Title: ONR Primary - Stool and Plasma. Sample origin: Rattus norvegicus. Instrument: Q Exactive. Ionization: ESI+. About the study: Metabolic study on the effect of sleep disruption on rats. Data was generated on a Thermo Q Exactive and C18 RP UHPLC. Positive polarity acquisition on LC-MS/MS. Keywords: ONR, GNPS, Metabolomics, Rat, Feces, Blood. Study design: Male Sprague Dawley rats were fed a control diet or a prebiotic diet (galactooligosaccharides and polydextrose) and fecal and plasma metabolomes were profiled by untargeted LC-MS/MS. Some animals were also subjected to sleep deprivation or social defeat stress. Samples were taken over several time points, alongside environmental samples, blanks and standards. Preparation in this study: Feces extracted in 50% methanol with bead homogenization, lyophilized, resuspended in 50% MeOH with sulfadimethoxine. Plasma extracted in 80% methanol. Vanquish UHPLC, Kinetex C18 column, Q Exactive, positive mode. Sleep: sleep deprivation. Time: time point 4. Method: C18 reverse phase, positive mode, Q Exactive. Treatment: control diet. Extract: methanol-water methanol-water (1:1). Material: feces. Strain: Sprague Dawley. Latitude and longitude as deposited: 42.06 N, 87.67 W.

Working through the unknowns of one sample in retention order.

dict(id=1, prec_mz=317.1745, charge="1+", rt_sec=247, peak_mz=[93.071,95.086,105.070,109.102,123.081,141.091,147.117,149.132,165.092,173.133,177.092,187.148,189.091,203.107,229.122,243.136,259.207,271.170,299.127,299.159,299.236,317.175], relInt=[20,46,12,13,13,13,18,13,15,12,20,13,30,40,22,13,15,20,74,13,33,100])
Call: Ion formula probably C19H25O4+.
Peak formulas, by exact mass: 93.071 = C7H9+ | 95.086 = C7H11+ | 105.070 = C8H9+ | 109.102 = C8H13+ | 123.081 = C8H11O+ | 141.091 = C8H13O2+ | 147.117 = C11H15+ | 149.132 = C11H17+ | 165.092 = C10H13O2+ | 173.133 = C13H17+ | 177.092 = C11H13O2+ | 187.148 = C14H19+ | 189.091 = C12H13O2+ | 203.107 = C13H15O2+ | 229.122 = C15H17O2+ (C4H8O2 lost) | 271.170 = C18H23O2+ (CH2O2 lost) | 317.175 = C19H25O4+ (precursor)

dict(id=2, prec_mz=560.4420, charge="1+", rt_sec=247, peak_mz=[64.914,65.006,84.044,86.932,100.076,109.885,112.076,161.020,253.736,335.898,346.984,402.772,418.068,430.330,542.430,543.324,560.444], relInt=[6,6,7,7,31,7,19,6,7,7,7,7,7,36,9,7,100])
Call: Ion formula probably C33H58N3O4+. A better scan would help confirm this.

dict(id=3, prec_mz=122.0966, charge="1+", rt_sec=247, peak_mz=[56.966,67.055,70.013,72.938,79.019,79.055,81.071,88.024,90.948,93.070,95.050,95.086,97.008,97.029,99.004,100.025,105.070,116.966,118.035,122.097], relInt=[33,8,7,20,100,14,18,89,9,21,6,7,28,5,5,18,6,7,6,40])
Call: Composition C8H12N+; not identified further. Some main peaks are unassigned, so the spectrum may be mixed.

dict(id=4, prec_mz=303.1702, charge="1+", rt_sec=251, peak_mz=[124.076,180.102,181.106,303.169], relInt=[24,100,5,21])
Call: Ion formula probably C17H23N2O3+.
Peak formulas, by exact mass: 124.076 = C7H10NO+ | 180.102 = C10H14NO2+ | 303.169 = C17H23N2O3+ (precursor)

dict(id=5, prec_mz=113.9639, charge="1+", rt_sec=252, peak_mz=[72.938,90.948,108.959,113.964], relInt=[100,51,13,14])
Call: Likely iron adduct ion: FeC2H4NO+.

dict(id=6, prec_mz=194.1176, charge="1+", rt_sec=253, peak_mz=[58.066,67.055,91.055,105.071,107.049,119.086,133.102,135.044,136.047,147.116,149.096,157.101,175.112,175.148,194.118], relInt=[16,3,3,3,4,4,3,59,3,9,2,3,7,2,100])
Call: [M]+ of C11H16NO2; best candidate, uncertain: (4-carboxyphenyl)methyl-trimethylazanium, C[N+](C)(C)Cc1ccc(C(=O)O)cc1.
Peak formulas, by exact mass: 58.066 = C3H8N+ | 67.055 = C5H7+ | 91.055 = C7H7+ | 105.071 = C8H9+ (C3H7NO2 lost) | 107.049 = C7H7O+ (C4H9NO lost) | 119.086 = C9H11+ (C2H5NO2 lost) | 133.102 = C10H13+ (CH3NO2 lost) | 135.044 = C8H7O2+ (C3H9N lost) | 149.096 = C10H13O+ (CH3NO lost) | 194.118 = C11H16NO2+ (precursor)
Ranked candidates for C11H16NO2 [M]+: (4-carboxyphenyl)methyl-trimethylazanium, C[N+](C)(C)Cc1ccc(C(=O)O)cc1 54% | (3-carboxyphenyl)methyl-trimethylazanium, C[N+](C)(C)Cc1cccc(C(=O)O)c1 6% | other 40%

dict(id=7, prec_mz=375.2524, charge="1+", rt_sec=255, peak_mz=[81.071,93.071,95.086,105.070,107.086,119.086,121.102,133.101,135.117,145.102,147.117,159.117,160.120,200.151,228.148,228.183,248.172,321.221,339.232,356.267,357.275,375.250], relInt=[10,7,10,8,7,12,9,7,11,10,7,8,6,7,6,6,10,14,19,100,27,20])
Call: Ion formula probably C23H35O4+. Some main peaks are unassigned, so the spectrum may be mixed.

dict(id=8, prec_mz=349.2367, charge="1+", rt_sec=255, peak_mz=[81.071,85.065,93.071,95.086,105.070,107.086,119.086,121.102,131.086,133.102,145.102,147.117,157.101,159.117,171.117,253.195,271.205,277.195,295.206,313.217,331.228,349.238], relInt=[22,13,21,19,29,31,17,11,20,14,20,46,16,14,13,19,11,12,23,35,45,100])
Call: [M+H]+ of C21H32O4; a weak lead is Alfadolone, CC12CC(=O)C3C(CCC4CC(O)CCC43C)C1CCC2C(=O)CO or something close to it.
Peak formulas, by exact mass: 81.071 = C6H9+ | 85.065 = C5H9O+ | 93.071 = C7H9+ | 95.086 = C7H11+ | 105.070 = C8H9+ | 107.086 = C8H11+ | 119.086 = C9H11+ | 121.102 = C9H13+ | 131.086 = C10H11+ | 133.102 = C10H13+ | 145.102 = C11H13+ | 147.117 = C11H15+ | 157.101 = C12H13+ | 159.117 = C12H15+ | 171.117 = C13H15+ | 253.195 = C19H25+ (C2H8O4 lost) | 271.205 = C19H27O+ (C2H6O3 lost) | 277.195 = C21H25+ (H8O4 lost) | 295.206 = C21H27O+ (3 H2O lost) | 313.217 = C21H29O2+ (2 H2O lost) | 331.228 = C21H31O3+ (H2O lost) | 349.238 = C21H33O4+ (precursor)
Ranked candidates for C21H32O4 [M+H]+: Alfadolone, CC12CC(=O)C3C(CCC4CC(O)CCC43C)C1CCC2C(=O)CO 23% | CC(=O)C1(O)CCC2C3CCC4CC(O)CCC4(C)C3C(=O)CC21C 20% | CC(=O)C1CCC2C3CCC4CC(O)C(O)CC4(C)C3C(=O)CC12C 7% | other 50%

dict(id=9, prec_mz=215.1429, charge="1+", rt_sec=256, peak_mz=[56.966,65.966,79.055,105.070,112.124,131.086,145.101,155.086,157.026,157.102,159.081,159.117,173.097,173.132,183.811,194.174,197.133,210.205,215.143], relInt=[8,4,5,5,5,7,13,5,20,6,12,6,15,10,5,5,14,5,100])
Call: Composition C15H19O+; not identified further.
Peak formulas, by exact mass: 79.055 = C6H7+ | 105.070 = C8H9+ | 131.086 = C10H11+ (C5H8O lost) | 145.101 = C11H13+ (C4H6O lost) | 155.086 = C12H11+ (C3H8O lost) | 157.102 = C12H13+ (C3H6O lost) | 159.081 = C11H11O+ (C4H8 lost) | 159.117 = C12H15+ (C3H4O lost) | 173.097 = C12H13O+ (C3H6 lost) | 173.132 = C13H17+ (C2H2O lost) | 197.133 = C15H17+ (H2O lost) | 215.143 = C15H19O+ (precursor)

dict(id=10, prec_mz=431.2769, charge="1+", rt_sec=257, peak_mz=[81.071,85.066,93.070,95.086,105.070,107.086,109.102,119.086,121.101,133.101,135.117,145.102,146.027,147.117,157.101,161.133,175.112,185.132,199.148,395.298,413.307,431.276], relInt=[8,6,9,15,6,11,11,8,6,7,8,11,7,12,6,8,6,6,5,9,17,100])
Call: Ion formula probably C24H40NaO5+.
Peak formulas, by exact mass: 81.071 = C6H9+ | 85.066 = C5H9O+ | 93.070 = C7H9+ | 95.086 = C7H11+ | 105.070 = C8H9+ | 107.086 = C8H11+ | 109.102 = C8H13+ | 119.086 = C9H11+ | 121.101 = C9H13+ | 133.101 = C10H13+ | 135.117 = C10H15+ | 145.102 = C11H13+ | 147.117 = C11H15+ | 157.101 = C12H13+ | 161.133 = C12H17+ | 175.112 = C12H15O+ | 185.132 = C14H17+ | 199.148 = C15H19+ | 431.276 = C24H40NaO5+ (precursor)

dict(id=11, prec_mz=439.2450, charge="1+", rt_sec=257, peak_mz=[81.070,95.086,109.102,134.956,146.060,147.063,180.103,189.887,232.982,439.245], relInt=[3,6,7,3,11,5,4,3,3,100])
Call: Composition C25H36NaO5+; not identified further. This ion alone may not settle the call.

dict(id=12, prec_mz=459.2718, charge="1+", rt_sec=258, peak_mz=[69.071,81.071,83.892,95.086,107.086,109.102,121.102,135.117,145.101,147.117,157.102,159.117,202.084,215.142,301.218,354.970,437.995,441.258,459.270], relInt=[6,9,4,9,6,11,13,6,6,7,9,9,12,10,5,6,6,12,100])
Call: Ion formula probably C25H40NaO6+.
Peak formulas, by exact mass: 69.071 = C5H9+ | 81.071 = C6H9+ | 95.086 = C7H11+ | 107.086 = C8H11+ | 109.102 = C8H13+ | 121.102 = C9H13+ | 135.117 = C10H15+ | 145.101 = C11H13+ | 147.117 = C11H15+ | 157.102 = C12H13+ | 159.117 = C12H15+ | 301.218 = C20H29O2+ | 459.270 = C25H40NaO6+ (precursor)

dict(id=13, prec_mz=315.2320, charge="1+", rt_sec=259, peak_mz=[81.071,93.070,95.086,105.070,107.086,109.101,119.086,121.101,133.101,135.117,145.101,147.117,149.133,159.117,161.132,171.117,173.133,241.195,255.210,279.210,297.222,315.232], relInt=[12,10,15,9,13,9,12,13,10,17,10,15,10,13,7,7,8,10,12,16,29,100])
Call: [M+H-H2O]+ of C21H32O3; probably Alfaxalone, CC(=O)C1CCC2C3CCC4CC(O)CCC4(C)C3C(=O)CC12C or a near isomer.
Peak formulas, by exact mass: 81.071 = C6H9+ | 93.070 = C7H9+ | 95.086 = C7H11+ | 105.070 = C8H9+ | 107.086 = C8H11+ | 109.101 = C8H13+ | 119.086 = C9H11+ | 121.101 = C9H13+ | 133.101 = C10H13+ | 135.117 = C10H15+ | 145.101 = C11H13+ | 147.117 = C11H15+ | 149.133 = C11H17+ | 159.117 = C12H15+ | 161.132 = C12H17+ | 171.117 = C13H15+ | 173.133 = C13H17+ | 241.195 = C18H25+ (C3H6O2 lost) | 255.210 = C19H27+ (C2H4O2 lost) | 297.222 = C21H29O+ (H2O lost) | 315.232 = C21H31O2+ (precursor)
Ranked candidates for C21H32O3 [M+H-H2O]+: Alfaxalone, CC(=O)C1CCC2C3CCC4CC(O)CCC4(C)C3C(=O)CC12C 48% | 21-Hydroxypregnenolone, CC12CCC(O)CC1=CCC1C2CCC2(C)C(C(=O)CO)CCC12 26% | CC(=O)C12OC1CC1C3CCC4CC(O)CCC4(C)C3CCC12C 6% | other 20%

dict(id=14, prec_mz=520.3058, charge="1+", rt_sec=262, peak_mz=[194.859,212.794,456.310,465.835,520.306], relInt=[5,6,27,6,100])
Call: Likely formula C27H47NO5S ([M+Na]+, ion C27H47NNaO5S+). This ion alone may not settle the call.
Peak formulas, by exact mass: 456.310 = C26H43NNaO4+ (CH4OS lost) | 520.306 = C27H47NNaO5S+ (precursor)

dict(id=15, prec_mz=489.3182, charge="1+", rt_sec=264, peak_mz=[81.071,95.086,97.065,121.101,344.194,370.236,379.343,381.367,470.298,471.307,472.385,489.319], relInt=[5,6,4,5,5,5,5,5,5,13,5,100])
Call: Ion formula probably C27H46NaO6+.
Peak formulas, by exact mass: 81.071 = C6H9+ | 95.086 = C7H11+ | 97.065 = C6H9O+ | 121.101 = C9H13+ | 370.236 = C20H34O6+• | 471.307 = C27H44NaO5+ (H2O lost) | 489.319 = C27H46NaO6+ (precursor)

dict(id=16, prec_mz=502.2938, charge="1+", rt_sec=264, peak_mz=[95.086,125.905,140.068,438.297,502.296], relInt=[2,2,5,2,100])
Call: Likely formula C27H45NO4S ([M+Na]+, ion C27H45NNaO4S+). Likely class: Steroids and steroid derivatives. This ion alone may not settle the call.
Peak formulas, by exact mass: 95.086 = C7H11+ | 140.068 = C5H11NNaO2+ | 438.297 = C26H41NNaO3+ (CH4OS lost) | 502.296 = C27H45NNaO4S+ (precursor)

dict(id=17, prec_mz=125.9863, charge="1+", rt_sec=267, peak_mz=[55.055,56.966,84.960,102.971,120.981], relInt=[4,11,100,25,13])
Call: Likely calcium adduct ion: CaC3H4NO2+.

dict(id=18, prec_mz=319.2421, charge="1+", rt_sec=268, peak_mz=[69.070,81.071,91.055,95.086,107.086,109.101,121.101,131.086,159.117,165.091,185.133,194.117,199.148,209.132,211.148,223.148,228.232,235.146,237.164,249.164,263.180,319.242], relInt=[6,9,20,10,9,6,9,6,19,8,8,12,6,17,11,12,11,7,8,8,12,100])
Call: Ion formula probably C24H31+. A better scan would help confirm this.
Peak formulas, by exact mass: 69.070 = C5H9+ | 81.071 = C6H9+ | 91.055 = C7H7+ | 95.086 = C7H11+ | 107.086 = C8H11+ | 109.101 = C8H13+ | 121.101 = C9H13+ | 131.086 = C10H11+ | 159.117 = C12H15+ | 185.133 = C14H17+ | 199.148 = C15H19+ | 209.132 = C16H17+ | 211.148 = C16H19+ | 223.148 = C17H19+ (C7H12 lost) | 237.164 = C18H21+ (C6H10 lost) | 249.164 = C19H21+ (C5H10 lost) | 263.180 = C20H23+ (C4H8 lost) | 319.242 = C24H31+ (precursor)

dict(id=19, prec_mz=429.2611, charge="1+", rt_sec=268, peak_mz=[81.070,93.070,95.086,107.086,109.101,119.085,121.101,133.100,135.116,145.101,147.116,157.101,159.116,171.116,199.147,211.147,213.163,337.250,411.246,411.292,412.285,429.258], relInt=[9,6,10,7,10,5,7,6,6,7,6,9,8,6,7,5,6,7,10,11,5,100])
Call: Low-mass fragments fit 157.101 C12H13+, 121.101 C9H13+, 119.085 C9H11+, 109.101 C8H13+, 107.086 C8H11+, 95.086 C7H11+, 93.070 C7H9+, 81.070 C6H9+. Formula: undetermined. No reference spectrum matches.

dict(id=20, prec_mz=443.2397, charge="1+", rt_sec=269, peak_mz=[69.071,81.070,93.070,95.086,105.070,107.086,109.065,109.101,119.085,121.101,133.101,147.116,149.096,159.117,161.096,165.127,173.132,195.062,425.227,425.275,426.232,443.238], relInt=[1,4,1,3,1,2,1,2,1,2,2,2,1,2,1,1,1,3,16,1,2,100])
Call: Low-mass fragments fit 159.117 C12H15+, 149.096 C10H13O+, 133.101 C10H13+, 121.101 C9H13+, 119.085 C9H11+, 109.101 C8H13+, 109.065 C7H9O+, 107.086 C8H11+, 105.070 C8H9+, 95.086 C7H11+, 93.070 C7H9+, 81.070 C6H9+, 69.071 C5H9+. Ranked ion formulas (unconfirmed): C21H35N2O8+ (score 0.45, explains 83%). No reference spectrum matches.

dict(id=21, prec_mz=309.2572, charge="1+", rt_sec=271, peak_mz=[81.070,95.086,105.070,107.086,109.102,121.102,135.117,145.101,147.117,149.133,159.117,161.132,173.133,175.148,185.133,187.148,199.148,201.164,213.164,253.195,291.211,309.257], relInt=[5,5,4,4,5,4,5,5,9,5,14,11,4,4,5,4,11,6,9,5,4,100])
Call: Ion formula probably C23H33+. This spectrum alone may not be enough to confirm it.
Peak formulas, by exact mass: 81.070 = C6H9+ | 95.086 = C7H11+ | 105.070 = C8H9+ | 107.086 = C8H11+ | 109.102 = C8H13+ | 121.102 = C9H13+ | 135.117 = C10H15+ | 145.101 = C11H13+ | 147.117 = C11H15+ | 149.133 = C11H17+ | 159.117 = C12H15+ | 161.132 = C12H17+ | 173.133 = C13H17+ | 175.148 = C13H19+ | 185.133 = C14H17+ | 187.148 = C14H19+ | 199.148 = C15H19+ | 201.164 = C15H21+ | 213.164 = C16H21+ (C7H12 lost) | 253.195 = C19H25+ (C4H8 lost) | 309.257 = C23H33+ (precursor)

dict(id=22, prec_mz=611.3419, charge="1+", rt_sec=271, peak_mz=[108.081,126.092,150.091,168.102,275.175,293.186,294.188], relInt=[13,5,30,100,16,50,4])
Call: Ion formula probably C33H47N4O7+.
Peak formulas, by exact mass: 108.081 = C7H10N+ | 126.092 = C7H12NO+ | 150.091 = C9H12NO+ | 168.102 = C9H14NO2+ | 275.175 = C16H23N2O2+ | 293.186 = C16H25N2O3+
